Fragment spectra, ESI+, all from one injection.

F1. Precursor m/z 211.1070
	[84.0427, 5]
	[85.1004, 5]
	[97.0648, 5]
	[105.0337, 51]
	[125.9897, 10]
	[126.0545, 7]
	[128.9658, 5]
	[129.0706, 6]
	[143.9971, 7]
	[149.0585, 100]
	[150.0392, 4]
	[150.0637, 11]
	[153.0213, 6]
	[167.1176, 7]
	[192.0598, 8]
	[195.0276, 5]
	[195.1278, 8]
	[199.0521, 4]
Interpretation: Tentative formulas, best first: C10H15N2O3+, score 0.35. By mass alone: 167.1176 C9H15N2O+, 85.1004 C6H13+. RT = 38 s

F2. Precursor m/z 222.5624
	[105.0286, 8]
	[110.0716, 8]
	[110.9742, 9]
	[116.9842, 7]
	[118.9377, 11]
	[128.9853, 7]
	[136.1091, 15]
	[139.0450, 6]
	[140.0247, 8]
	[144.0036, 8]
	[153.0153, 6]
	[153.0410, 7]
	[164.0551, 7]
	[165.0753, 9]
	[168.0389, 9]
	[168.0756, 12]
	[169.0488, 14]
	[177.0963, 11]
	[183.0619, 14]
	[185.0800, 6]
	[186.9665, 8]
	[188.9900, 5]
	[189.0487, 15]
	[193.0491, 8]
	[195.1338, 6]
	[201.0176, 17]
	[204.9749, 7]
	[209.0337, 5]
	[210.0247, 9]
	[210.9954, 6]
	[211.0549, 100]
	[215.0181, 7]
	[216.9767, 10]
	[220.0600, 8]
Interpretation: Unknown. RT = 115 s

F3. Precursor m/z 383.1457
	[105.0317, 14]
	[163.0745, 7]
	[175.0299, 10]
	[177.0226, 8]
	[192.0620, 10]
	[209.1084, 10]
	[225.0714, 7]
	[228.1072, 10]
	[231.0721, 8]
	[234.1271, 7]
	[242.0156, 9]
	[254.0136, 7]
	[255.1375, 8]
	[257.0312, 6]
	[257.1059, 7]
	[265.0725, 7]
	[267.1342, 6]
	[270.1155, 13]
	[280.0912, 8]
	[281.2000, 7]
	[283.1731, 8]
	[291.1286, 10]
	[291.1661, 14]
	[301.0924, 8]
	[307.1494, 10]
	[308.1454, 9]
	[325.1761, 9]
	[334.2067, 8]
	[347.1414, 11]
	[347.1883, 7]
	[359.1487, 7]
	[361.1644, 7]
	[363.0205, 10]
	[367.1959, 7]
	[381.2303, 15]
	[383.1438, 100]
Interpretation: Composition C20H24NaO6+; not identified further. Another ion of the same compound would help confirm this. RT = 195 s

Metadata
Sample origin: Homo sapiens
Acquired on: maXis
Preparation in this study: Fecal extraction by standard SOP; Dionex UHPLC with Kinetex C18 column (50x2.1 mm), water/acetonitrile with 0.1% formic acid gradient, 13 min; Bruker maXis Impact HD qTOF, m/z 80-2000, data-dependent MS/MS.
Material: feces
Study: Danone fermentation study
